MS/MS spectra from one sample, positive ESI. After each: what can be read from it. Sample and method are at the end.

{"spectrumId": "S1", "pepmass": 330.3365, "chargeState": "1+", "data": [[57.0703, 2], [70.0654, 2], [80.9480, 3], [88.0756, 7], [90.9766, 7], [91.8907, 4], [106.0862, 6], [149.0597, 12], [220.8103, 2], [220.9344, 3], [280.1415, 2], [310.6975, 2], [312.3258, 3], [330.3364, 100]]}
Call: Precursor loses H2O to 312.3258. The ion is C20H44NO2+. Retention time: 309 s.

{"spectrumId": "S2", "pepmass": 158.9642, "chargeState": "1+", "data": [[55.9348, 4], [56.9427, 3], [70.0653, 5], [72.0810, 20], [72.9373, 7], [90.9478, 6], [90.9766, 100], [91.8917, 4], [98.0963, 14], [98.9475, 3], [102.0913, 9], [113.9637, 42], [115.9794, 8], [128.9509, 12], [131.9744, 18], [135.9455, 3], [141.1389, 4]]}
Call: Likely inorganic or metal-containing ion. Retention time: 326 s.

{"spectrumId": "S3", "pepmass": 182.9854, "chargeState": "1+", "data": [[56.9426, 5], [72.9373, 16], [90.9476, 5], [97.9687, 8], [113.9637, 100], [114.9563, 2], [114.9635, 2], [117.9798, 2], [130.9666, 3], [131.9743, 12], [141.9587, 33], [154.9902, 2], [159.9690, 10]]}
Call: Likely inorganic or metal-containing ion. Retention time: 307 s.

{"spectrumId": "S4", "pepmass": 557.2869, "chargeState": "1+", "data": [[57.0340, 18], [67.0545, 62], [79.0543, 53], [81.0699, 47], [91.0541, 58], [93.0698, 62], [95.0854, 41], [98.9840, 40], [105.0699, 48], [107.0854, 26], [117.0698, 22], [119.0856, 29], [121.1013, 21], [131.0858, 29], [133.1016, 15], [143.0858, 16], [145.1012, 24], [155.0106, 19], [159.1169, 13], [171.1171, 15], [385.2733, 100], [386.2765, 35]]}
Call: Tentatively the lipid LPG 22:6 (C28H45O9P, [M+H]+). Retention time: 320 s.

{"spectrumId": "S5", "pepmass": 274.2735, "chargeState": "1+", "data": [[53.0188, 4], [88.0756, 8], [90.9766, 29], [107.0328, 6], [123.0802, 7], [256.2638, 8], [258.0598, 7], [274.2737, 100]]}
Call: Precursor loses H2O to 256.2638. The ion is C16H36NO2+. Retention time: 313 s.

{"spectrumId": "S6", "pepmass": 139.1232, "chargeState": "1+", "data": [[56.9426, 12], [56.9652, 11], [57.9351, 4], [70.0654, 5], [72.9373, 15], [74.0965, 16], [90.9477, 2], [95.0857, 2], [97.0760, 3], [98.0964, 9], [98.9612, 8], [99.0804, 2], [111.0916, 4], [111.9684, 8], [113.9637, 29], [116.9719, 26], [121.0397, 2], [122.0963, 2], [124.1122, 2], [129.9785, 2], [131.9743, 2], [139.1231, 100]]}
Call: Precursor loses C2H4 to 111.0916, C3H6 to 97.0760. Ion formula probably C8H15N2+. This spectrum alone may not be enough to confirm it. Retention time: 319 s.

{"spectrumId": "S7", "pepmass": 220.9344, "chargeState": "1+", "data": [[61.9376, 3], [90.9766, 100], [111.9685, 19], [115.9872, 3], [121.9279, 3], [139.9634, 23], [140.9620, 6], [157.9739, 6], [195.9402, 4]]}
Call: Likely inorganic or metal-containing ion. Retention time: 311 s.

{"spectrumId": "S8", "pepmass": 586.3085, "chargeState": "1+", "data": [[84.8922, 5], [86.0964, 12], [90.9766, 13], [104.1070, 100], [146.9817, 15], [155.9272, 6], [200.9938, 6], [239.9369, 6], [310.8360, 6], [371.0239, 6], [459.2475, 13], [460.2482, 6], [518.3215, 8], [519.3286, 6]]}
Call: By mass alone: 104.1070 C5H14NO+, 86.0964 C5H12N+. No confident formula. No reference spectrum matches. Retention time: 318 s.

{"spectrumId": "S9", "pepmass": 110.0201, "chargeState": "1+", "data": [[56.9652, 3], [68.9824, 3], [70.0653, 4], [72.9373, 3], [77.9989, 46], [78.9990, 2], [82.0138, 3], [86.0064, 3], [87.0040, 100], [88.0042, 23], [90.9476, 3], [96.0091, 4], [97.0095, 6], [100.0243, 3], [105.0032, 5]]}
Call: Probably not a sample metabolite as such: magnesium adduct ion, MgC2H4N3O+. Retention time: 308 s.

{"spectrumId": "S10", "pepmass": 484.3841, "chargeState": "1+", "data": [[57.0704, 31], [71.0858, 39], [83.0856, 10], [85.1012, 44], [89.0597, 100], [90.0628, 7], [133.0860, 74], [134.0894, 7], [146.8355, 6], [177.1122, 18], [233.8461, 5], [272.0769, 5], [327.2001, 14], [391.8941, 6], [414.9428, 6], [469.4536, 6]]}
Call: Tentatively CCCCCCCCCCOCCOCCOCCOCCOCCOCCOCCO or a related isomer (C24H50O8, [M+NH4]+). Retention time: 310 s.
Possible structures for C24H50O8 [M+NH4]+ (probability): CCCCCCCCCCOCCOCCOCCOCCOCCOCCOCCO (0.65) | something else (0.35)

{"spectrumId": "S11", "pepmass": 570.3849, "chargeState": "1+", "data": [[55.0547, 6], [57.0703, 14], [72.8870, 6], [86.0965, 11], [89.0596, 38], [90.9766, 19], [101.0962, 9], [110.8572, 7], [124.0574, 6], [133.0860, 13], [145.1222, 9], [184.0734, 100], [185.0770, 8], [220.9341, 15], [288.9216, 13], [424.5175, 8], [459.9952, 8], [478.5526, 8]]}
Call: By mass alone: 133.0860 C6H13O3+, 89.0596 C4H9O2+, 57.0703 C4H9+. No confident formula. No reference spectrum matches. Retention time: 310 s.

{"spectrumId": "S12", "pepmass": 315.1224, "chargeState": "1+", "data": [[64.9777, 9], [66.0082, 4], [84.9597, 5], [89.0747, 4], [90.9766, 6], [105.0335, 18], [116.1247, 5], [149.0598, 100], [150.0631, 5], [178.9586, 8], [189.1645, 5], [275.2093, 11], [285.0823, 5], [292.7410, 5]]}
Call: Likely Diethylene glycol dibenzoate, O=C(OCCOCCOC(=O)c1ccccc1)c1ccccc1 (C18H18O5, [M+H]+). Retention time: 302 s.
Possible structures for C18H18O5 [M+H]+ (probability): Diethylene glycol dibenzoate, O=C(OCCOCCOC(=O)c1ccccc1)c1ccccc1 (0.85) | something else (0.15)

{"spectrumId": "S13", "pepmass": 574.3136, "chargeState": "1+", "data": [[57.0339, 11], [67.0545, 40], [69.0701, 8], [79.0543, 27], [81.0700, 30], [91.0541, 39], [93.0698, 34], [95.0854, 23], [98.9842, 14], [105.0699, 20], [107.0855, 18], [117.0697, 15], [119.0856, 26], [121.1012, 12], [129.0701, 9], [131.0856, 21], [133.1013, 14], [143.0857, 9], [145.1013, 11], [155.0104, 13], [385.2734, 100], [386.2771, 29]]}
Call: Tentatively the lipid LPG 22:6 (C28H45O9P, [M+NH4]+). Retention time: 320 s.

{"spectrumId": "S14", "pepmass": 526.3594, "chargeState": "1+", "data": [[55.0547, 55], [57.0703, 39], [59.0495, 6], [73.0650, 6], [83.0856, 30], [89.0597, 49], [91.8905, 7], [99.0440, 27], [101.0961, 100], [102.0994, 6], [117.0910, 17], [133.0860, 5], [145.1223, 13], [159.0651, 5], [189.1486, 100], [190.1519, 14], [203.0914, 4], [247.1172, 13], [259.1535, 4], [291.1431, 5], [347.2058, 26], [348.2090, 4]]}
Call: Tentatively bis[2-[2-(2-butoxyethoxy)ethoxy]ethyl] pentanedioate, CCCCOCCOCCOCCOC(=O)CCCC(=O)OCCOCCOCCOCCCC or a related isomer (C25H48O10, [M+NH4]+). Retention time: 312 s.
Possible structures for C25H48O10 [M+NH4]+ (probability): bis[2-[2-(2-butoxyethoxy)ethoxy]ethyl] pentanedioate, CCCCOCCOCCOCCOC(=O)CCCC(=O)OCCOCCOCCOCCCC (0.34) | CCCCOCCOCCOCCOC(=O)CCC(CCOCCOCCOCCCC)C(=O)O (0.03) | something else (0.63)

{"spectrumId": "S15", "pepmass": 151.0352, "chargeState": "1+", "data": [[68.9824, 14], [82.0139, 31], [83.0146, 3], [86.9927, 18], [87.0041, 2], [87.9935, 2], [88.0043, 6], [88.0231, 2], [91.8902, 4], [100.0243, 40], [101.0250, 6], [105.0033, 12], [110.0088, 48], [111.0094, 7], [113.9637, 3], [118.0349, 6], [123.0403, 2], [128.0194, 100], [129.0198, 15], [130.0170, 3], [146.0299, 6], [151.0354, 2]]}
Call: Probably not a sample metabolite as such: magnesium adduct ion, MgC5H7N2O2+. Retention time: 311 s.

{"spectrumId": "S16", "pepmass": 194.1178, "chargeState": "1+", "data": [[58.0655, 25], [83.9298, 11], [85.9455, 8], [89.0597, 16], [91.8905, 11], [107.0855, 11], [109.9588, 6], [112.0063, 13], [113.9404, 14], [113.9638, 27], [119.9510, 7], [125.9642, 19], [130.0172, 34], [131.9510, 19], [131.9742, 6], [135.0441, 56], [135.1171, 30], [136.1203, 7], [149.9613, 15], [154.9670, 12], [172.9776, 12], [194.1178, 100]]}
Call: Precursor loses C3H9N to 135.0441. Ion formula probably C11H16NO2+. A better scan would help confirm this. Retention time: 320 s.

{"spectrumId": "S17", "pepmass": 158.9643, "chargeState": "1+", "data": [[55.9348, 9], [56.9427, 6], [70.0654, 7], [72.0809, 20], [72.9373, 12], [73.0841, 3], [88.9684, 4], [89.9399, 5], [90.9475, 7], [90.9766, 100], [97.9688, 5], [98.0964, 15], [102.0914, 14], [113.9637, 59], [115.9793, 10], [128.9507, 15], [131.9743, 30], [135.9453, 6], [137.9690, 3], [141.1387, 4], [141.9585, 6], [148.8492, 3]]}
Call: Likely inorganic or metal-containing ion. Retention time: 304 s.

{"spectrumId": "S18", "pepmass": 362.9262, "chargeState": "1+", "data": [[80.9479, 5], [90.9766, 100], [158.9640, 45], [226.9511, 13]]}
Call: Probably not a sample metabolite as such: salt cluster ion, C5H5O10Na6+. Retention time: 333 s.

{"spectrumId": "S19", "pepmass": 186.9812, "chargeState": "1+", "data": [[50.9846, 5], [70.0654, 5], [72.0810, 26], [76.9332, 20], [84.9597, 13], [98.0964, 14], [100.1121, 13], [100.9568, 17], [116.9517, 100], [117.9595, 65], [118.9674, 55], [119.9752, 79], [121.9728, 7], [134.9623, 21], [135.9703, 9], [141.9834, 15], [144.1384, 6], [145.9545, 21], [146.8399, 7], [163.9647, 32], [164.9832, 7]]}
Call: Likely inorganic or metal-containing ion. Retention time: 329 s.

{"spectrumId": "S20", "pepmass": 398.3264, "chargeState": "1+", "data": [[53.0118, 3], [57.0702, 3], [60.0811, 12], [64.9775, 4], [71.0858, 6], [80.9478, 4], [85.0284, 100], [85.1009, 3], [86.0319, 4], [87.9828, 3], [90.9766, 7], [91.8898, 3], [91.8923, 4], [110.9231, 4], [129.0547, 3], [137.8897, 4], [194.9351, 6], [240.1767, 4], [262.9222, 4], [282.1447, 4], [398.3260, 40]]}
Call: The ion is C23H44NO4+. A better scan would help confirm this. Retention time: 306 s.

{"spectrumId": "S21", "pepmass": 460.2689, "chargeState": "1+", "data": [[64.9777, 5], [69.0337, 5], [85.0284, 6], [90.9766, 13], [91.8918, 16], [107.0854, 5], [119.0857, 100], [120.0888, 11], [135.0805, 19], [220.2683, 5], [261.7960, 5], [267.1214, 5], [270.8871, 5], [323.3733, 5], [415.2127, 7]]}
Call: By mass alone: 135.0805 C9H11O+, 119.0857 C9H11+, 85.0284 C4H5O2+. Candidate ion formulas, none certain: C26H38NO6+ (score 0.50, explains 50%). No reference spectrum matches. Retention time: 309 s.

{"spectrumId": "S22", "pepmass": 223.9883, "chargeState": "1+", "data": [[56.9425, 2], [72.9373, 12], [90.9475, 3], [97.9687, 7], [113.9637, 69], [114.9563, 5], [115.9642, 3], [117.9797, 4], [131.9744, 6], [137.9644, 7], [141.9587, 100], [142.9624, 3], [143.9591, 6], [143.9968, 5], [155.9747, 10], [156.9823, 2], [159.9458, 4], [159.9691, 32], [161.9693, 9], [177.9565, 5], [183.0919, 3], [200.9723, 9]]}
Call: Likely inorganic or metal-containing ion. Retention time: 315 s.

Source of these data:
Organism: Mus sp.
Mass spectrometer: Q Exactive
This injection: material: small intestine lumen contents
Study: Mice GI lumen contents
Tags: Metabolomics, Mice, Mice GI contents
